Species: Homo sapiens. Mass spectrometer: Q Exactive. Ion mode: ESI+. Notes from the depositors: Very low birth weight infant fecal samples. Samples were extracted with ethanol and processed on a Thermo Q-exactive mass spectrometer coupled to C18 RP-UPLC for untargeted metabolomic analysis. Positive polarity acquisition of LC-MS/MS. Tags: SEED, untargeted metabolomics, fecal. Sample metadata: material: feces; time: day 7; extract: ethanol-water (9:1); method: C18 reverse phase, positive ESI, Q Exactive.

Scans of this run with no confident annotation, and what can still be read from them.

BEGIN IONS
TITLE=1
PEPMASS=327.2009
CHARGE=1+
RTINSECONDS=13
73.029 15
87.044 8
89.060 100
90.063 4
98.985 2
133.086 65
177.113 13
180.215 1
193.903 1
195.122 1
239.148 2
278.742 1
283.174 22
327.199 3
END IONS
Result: Tentatively heptaethylene glycol, OCCOCCOCCOCCOCCOCCOCCO (C14H30O8, [M+H]+). Likely class: Organooxygen compounds. Confidence 0.59.
Annotated peaks: 327.199: precursor; 283.174: C12H27O7+ (C2H4O lost); 177.113: C8H17O4+; 133.086: C6H13O3+; 89.060: C4H9O2+; 87.044: C4H7O2+; 73.029: C3H5O2+
Chance of each structure for C14H30O8 [M+H]+: heptaethylene glycol, OCCOCCOCCOCCOCCOCCOCCO: 59%; other: 41%

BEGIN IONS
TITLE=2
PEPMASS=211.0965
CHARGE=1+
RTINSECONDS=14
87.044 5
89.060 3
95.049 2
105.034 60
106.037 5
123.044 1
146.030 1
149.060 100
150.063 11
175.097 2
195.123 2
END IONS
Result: [M+H]+ of C11H14O4; a weak lead is 2-(2-Hydroxyethoxy)ethyl benzoate, O=C(OCCOCCO)c1ccccc1 or something close to it. Likely class: Benzene and substituted derivatives. Confidence 0.52.
Annotated peaks: 149.060: C9H9O2+ (C2H6O2 lost); 105.034: C7H5O+; 87.044: C4H7O2+
Chance of each structure for C11H14O4 [M+H]+: 2-(2-Hydroxyethoxy)ethyl benzoate, O=C(OCCOCCO)c1ccccc1: 44%; other: 56%

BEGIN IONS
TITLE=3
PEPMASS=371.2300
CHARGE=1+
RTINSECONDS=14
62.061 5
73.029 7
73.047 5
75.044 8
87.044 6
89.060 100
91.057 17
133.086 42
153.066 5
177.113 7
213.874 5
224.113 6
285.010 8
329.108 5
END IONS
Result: [M+H]+ of C16H34O9, probably Octaethylene glycol, OCCOCCOCCOCCOCCOCCOCCOCCO. Likely class: Organooxygen compounds. Confidence 0.87.
Annotated peaks: 177.113: C8H17O4+; 133.086: C6H13O3+; 89.060: C4H9O2+; 87.044: C4H7O2+; 75.044: C3H7O2+; 73.029: C3H5O2+
Chance of each structure for C16H34O9 [M+H]+: Octaethylene glycol, OCCOCCOCCOCCOCCOCCOCCOCCO: 87%; other: 13%

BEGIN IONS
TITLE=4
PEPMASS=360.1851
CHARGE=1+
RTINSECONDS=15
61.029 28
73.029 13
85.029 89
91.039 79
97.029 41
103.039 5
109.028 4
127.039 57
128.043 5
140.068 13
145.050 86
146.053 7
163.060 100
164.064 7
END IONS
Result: C13H30NO10+; most likely C13H26O10 as [M+NH4]+. No structure assigned. This scan alone may not settle the call. Confidence 0.73.
Annotated peaks: 163.060: C6H11O5+; 145.050: C6H9O4+; 127.039: C6H7O3+; 109.028: C6H5O2+; 103.039: C4H7O3+; 97.029: C5H5O2+; 91.039: C3H7O3+; 85.029: C4H5O2+; 73.029: C3H5O2+; 61.029: C2H5O2+

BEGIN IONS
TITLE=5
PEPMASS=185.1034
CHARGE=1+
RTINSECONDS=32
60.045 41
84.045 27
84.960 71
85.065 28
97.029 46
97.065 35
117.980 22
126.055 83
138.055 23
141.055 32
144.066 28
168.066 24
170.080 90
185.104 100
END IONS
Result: Best ion formula, uncertain: C7H13N4O2+.

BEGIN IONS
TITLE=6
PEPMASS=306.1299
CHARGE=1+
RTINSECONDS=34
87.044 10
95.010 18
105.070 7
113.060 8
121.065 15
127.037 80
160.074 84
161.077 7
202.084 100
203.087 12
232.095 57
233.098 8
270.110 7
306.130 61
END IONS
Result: Best ion formula, uncertain: C14H21NNaO5+. Confidence 0.79.
Annotated peaks: 306.130: precursor; 232.095: C11H15NNaO3+ (C3H6O2 lost); 202.084: C10H13NNaO2+; 160.074: C8H11NNaO+; 127.037: C4H8NaO3+; 121.065: C8H9O+; 113.060: C6H9O2+; 105.070: C8H9+; 95.010: C3H4NaO2+; 87.044: C4H7O2+

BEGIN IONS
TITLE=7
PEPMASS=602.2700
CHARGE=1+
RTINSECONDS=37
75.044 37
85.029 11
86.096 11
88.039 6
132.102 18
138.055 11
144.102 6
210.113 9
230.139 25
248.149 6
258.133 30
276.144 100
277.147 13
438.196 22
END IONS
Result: C24H44NO16+; most likely C24H43NO16 as [M+H]+. No structure assigned. Confidence 0.81.
Annotated peaks: 438.196: C18H32NO11+; 276.144: C12H22NO6+; 258.133: C12H20NO5+; 248.149: C11H22NO5+; 230.139: C11H20NO4+; 210.113: C11H16NO3+; 144.102: C7H14NO2+; 138.055: C7H8NO2+; 132.102: C6H14NO2+; 88.039: C3H6NO2+; 86.096: C5H12N+; 85.029: C4H5O2+; 75.044: C3H7O2+

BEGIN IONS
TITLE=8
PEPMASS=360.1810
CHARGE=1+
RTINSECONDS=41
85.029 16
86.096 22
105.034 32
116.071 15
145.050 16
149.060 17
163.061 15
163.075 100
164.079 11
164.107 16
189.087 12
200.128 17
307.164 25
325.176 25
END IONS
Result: Best ion formula, uncertain: C20H26NO5+. Confidence 0.83.
Annotated peaks: 200.128: C10H18NO3+; 164.107: C10H14NO+; 163.075: C10H11O2+; 163.061: C6H11O5+; 149.060: C9H9O2+; 145.050: C6H9O4+; 105.034: C7H5O+; 85.029: C4H5O2+

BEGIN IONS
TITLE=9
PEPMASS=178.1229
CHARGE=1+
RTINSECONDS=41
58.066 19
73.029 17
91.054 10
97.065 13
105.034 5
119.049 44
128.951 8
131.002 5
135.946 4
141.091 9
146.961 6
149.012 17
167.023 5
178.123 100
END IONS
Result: [M]+ of C11H16NO; a weak lead is trimethyl(phenacyl)azanium, C[N+](C)(C)CC(=O)c1ccccc1 or something close to it. Confidence 0.51.
Annotated peaks: 178.123: precursor; 119.049: C8H7O+ (C3H9N lost); 105.034: C7H5O+ (C4H11N lost); 97.065: C6H9O+ (C5H7N lost); 91.054: C7H7+ (C4H9NO lost); 58.066: C3H8N+
Chance of each structure for C11H16NO [M]+: trimethyl(phenacyl)azanium, C[N+](C)(C)CC(=O)c1ccccc1: 25%; other: 75%

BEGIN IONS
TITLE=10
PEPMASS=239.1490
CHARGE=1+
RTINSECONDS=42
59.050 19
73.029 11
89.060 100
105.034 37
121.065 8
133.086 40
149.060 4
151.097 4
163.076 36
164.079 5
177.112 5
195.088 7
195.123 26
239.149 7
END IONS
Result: Likely pentaethylene glycol, OCCOCCOCCOCCOCCO or a close isomer (C10H22O6, [M+H]+). Likely class: Organooxygen compounds. Confidence 0.73.
Annotated peaks: 239.149: precursor; 195.123: C8H19O5+ (C2H4O lost); 195.088: C7H15O6+ (C3H8 lost); 177.112: C8H17O4+ (C2H6O2 lost); 151.097: C6H15O4+ (C4H8O2 lost); 133.086: C6H13O3+; 121.065: C8H9O+; 105.034: C7H5O+; 89.060: C4H9O2+; 73.029: C3H5O2+; 59.050: C3H7O+
Chance of each structure for C10H22O6 [M+H]+: pentaethylene glycol, OCCOCCOCCOCCOCCO: 45%; other: 55%

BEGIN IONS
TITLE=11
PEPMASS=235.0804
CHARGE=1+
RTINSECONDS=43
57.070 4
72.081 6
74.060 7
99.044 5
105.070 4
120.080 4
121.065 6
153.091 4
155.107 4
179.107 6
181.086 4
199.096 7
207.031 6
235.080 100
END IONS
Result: Fragments with one fitting formula: 105.070 C8H9+, 74.060 C3H8NO+, 72.081 C4H10N+, 57.070 C4H9+.

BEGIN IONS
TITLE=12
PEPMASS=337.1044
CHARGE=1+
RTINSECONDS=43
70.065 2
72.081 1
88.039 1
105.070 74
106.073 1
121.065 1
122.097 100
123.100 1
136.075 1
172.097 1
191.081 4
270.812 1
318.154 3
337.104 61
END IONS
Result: Best ion formula, uncertain: C18H18NaO5+. This scan alone may not settle the call.

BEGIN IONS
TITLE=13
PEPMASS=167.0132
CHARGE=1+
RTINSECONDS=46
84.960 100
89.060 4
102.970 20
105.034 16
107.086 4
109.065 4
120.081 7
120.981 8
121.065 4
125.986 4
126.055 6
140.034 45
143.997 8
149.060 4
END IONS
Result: Reads as calcium adduct ion (CaC5H7N2O2+). This scan alone may not settle the call. Confidence 0.87.

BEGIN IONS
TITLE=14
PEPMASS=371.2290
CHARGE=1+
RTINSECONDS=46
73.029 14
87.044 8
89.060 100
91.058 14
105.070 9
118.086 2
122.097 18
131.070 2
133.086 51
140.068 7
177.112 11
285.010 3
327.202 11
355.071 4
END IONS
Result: Tentatively Octaethylene glycol, OCCOCCOCCOCCOCCOCCOCCOCCO (C16H34O9, [M+H]+). Confidence 0.64.
Annotated peaks: 327.202: C14H31O8+ (C2H4O lost); 177.112: C8H17O4+; 133.086: C6H13O3+; 105.070: C8H9+; 89.060: C4H9O2+; 87.044: C4H7O2+; 73.029: C3H5O2+
Chance of each structure for C16H34O9 [M+H]+: Octaethylene glycol, OCCOCCOCCOCCOCCOCCOCCOCCO: 64%; other: 36%

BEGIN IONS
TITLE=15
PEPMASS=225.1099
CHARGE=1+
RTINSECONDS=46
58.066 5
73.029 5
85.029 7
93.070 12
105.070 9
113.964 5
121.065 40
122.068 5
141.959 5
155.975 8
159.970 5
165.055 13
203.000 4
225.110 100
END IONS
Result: C10H18NaO4+; most likely C10H18O4 as [M+Na]+. No structure assigned. Confidence 0.71.
Annotated peaks: 225.110: precursor; 121.065: C8H9O+; 105.070: C8H9+; 93.070: C7H9+; 85.029: C4H5O2+; 73.029: C3H5O2+

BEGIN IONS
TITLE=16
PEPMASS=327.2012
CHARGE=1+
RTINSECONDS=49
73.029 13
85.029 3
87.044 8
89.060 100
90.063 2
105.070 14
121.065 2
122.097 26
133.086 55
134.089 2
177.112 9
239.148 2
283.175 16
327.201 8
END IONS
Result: Tentatively heptaethylene glycol, OCCOCCOCCOCCOCCOCCOCCO (C14H30O8, [M+H]+). Likely class: Organooxygen compounds. Confidence 0.57.
Annotated peaks: 327.201: precursor; 283.175: C12H27O7+ (C2H4O lost); 177.112: C8H17O4+; 133.086: C6H13O3+; 105.070: C8H9+; 89.060: C4H9O2+; 87.044: C4H7O2+; 73.029: C3H5O2+
Chance of each structure for C14H30O8 [M+H]+: heptaethylene glycol, OCCOCCOCCOCCOCCOCCOCCO: 57%; other: 43%

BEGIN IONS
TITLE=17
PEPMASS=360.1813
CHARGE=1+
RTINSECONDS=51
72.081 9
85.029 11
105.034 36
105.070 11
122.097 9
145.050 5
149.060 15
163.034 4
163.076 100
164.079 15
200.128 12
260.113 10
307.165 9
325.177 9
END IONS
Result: Tentatively Di(propylene glycol) dibenzoate, CC(COCC(C)OC(=O)c1ccccc1)OC(=O)c1ccccc1 (C20H22O5, [M+NH4]+). Likely class: Benzene and substituted derivatives. Confidence 0.58.
Annotated peaks: 200.128: C10H18NO3+; 163.076: C10H11O2+; 149.060: C9H9O2+; 145.050: C6H9O4+; 105.070: C8H9+; 105.034: C7H5O+; 85.029: C4H5O2+
Chance of each structure for C20H22O5 [M+NH4]+: Di(propylene glycol) dibenzoate, CC(COCC(C)OC(=O)c1ccccc1)OC(=O)c1ccccc1: 58%; 2-(2-benzoyloxypropoxy)propyl benzoate, CC(COC(=O)c1ccccc1)OCC(C)OC(=O)c1ccccc1: 14%; 2-(1-benzoyloxypropan-2-yloxy)propyl benzoate, CC(COC(=O)c1ccccc1)OC(C)COC(=O)c1ccccc1: 6%; 3-(3-benzoyloxypropoxy)propyl benzoate, O=C(OCCCOCCCOC(=O)c1ccccc1)c1ccccc1: 4%; other: 18%

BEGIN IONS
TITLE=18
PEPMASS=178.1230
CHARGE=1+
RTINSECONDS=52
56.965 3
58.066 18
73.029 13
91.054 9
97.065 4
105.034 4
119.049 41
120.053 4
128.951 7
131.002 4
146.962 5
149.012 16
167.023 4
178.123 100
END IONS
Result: C11H16NO+; most likely C11H16NO as [M]+. No structure assigned. Confidence 0.82.
Annotated peaks: 178.123: precursor; 119.049: C8H7O+ (C3H9N lost); 105.034: C7H5O+ (C4H11N lost); 97.065: C6H9O+ (C5H7N lost); 91.054: C7H7+ (C4H9NO lost); 58.066: C3H8N+
Chance of each structure for C11H16NO [M]+: trimethyl(phenacyl)azanium, C[N+](C)(C)CC(=O)c1ccccc1: 51%; other: 49%

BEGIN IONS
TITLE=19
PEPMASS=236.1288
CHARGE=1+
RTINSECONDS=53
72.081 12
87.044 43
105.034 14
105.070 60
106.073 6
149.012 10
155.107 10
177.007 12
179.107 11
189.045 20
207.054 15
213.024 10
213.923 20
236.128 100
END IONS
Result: Best ion formula, uncertain: C13H18NO3+. Confidence 0.71.
Annotated peaks: 236.128: precursor; 179.107: C11H15O2+ (C2H3NO lost); 155.107: C9H15O2+ (C4H3NO lost); 105.070: C8H9+; 105.034: C7H5O+; 87.044: C4H7O2+; 72.081: C4H10N+
Chance of each structure for C13H17NO3 [M+H]+: 5-oxo-5-(2-phenylethylamino)pentanoic acid, O=C(O)CCCC(=O)NCCc1ccccc1: 4%; ethyl 2-[formyl-[(1R)-1-phenylethyl]amino]acetate, CCOC(=O)CN(C=O)C(C)c1ccccc1: 4%; Leccinine A, CCOC(=O)CN(C=O)CCc1ccccc1: 4%; other: 88%

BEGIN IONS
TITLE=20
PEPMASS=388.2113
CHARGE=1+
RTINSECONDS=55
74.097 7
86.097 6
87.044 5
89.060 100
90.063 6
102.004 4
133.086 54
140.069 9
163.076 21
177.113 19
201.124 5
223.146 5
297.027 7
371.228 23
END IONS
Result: Best ion formula, uncertain: C22H30NO5+. Confidence 0.64.
Annotated peaks: 163.076: C10H11O2+; 87.044: C4H7O2+; 86.097: C5H12N+; 74.097: C4H12N+

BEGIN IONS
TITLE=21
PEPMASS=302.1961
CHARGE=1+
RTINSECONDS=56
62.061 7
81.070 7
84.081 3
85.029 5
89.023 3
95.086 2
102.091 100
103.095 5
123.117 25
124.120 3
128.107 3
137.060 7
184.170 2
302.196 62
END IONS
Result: Tentatively CC1(C)CC(OC(=O)CCC(=O)O)CC(C)(C)N1CCO (C15H27NO5, [M+H]+). Confidence 0.65.
Annotated peaks: 302.196: precursor; 137.060: C8H9O2+; 123.117: C9H15+; 102.091: C5H12NO+; 85.029: C4H5O2+; 81.070: C6H9+; 62.061: C2H8NO+
Chance of each structure for C15H27NO5 [M+H]+: CC1(C)CC(OC(=O)CCC(=O)O)CC(C)(C)N1CCO: 65%; CC1(C)CC(O)CC(C)(C)N1CCOC(=O)CCC(=O)O: 5%; CCON1C(C)(C)CC(OC(=O)CCC(=O)O)CC1(C)C: 4%; CC(O)N1C(C)(C)CC(OC(=O)CCC(=O)O)CC1(C)C: 3%; other: 23%

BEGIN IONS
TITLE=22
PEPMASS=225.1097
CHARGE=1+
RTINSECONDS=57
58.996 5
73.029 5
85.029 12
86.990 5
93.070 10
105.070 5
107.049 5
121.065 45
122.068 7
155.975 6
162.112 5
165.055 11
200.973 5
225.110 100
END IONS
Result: C10H18NaO4+; most likely C10H18O4 as [M+Na]+. No structure assigned. Confidence 0.80.
Annotated peaks: 225.110: precursor; 121.065: C8H9O+; 107.049: C7H7O+; 105.070: C8H9+; 93.070: C7H9+; 85.029: C4H5O2+; 73.029: C3H5O2+

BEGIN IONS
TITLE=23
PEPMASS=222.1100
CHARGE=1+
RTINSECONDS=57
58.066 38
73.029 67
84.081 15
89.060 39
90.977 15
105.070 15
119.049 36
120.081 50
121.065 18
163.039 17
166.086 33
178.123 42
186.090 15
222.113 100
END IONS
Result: C12H16NO3+; most likely C12H15NO3 as [M+H]+. No structure assigned. Confidence 0.83.
Annotated peaks: 222.113: precursor; 178.123: C11H16NO+ (CO2 lost); 166.086: C9H12NO2+ (C3H4O lost); 163.039: C9H7O3+ (C3H9N lost); 121.065: C8H9O+; 120.081: C8H10N+; 119.049: C8H7O+; 105.070: C8H9+; 84.081: C5H10N+; 73.029: C3H5O2+; 58.066: C3H8N+

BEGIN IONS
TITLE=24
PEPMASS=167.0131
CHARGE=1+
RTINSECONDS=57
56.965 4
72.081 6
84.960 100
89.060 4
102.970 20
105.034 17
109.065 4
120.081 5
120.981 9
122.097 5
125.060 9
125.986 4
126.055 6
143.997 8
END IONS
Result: Likely inorganic or metal-containing ion. This scan alone may not settle the call. Confidence 0.78.

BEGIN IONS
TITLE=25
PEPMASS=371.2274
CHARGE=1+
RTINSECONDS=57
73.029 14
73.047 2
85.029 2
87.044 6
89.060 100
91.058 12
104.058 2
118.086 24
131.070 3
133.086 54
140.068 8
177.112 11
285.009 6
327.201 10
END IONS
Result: [M+H]+ of C16H34O9, probably Octaethylene glycol, OCCOCCOCCOCCOCCOCCOCCOCCO. Likely class: Organooxygen compounds. Confidence 0.88.
Annotated peaks: 327.201: C14H31O8+ (C2H4O lost); 177.112: C8H17O4+; 133.086: C6H13O3+; 89.060: C4H9O2+; 87.044: C4H7O2+; 73.029: C3H5O2+
Chance of each structure for C16H34O9 [M+H]+: Octaethylene glycol, OCCOCCOCCOCCOCCOCCOCCOCCO: 88%; other: 12%

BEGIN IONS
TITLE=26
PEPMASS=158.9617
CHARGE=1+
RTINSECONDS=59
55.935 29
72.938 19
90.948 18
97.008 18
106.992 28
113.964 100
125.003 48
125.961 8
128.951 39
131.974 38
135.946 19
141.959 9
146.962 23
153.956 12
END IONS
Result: Likely inorganic or metal-containing ion. Confidence 0.80.

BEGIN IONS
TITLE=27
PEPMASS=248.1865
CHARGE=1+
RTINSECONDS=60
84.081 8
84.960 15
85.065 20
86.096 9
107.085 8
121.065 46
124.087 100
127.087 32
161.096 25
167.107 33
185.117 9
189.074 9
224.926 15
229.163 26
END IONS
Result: Best ion formula, uncertain: C12H26NO4+.

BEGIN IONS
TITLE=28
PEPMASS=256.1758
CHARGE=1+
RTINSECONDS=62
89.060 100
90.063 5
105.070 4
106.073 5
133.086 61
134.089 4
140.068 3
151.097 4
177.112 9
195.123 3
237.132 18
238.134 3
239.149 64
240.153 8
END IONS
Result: [M+NH4]+ of C10H22O6, probably pentaethylene glycol, OCCOCCOCCOCCOCCO. Likely class: Organooxygen compounds. Confidence 0.90.
Annotated peaks: 239.149: C10H23O6+ (NH3 lost); 177.112: C8H17O4+ (C2H9NO2 lost); 151.097: C6H15O4+; 133.086: C6H13O3+; 89.060: C4H9O2+
Chance of each structure for C10H22O6 [M+NH4]+: pentaethylene glycol, OCCOCCOCCOCCOCCO: 90%; other: 10%

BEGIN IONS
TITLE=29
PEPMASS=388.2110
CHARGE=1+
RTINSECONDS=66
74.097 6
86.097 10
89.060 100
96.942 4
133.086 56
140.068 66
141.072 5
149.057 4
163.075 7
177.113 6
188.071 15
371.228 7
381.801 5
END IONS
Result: C22H30NO5+; most likely C22H29NO5 as [M+H]+. No structure assigned. This scan alone may not settle the call. Confidence 0.72.
Annotated peaks: 188.071: C11H10NO2+; 163.075: C10H11O2+; 86.097: C5H12N+; 74.097: C4H12N+
Chance of each structure for C22H29NO5 [M+H]+: CCOC(=O)c1cc(C(C)(C)C)oc1CNC(=O)c1c(C)oc2c1CCCC2: 32%; other: 68%
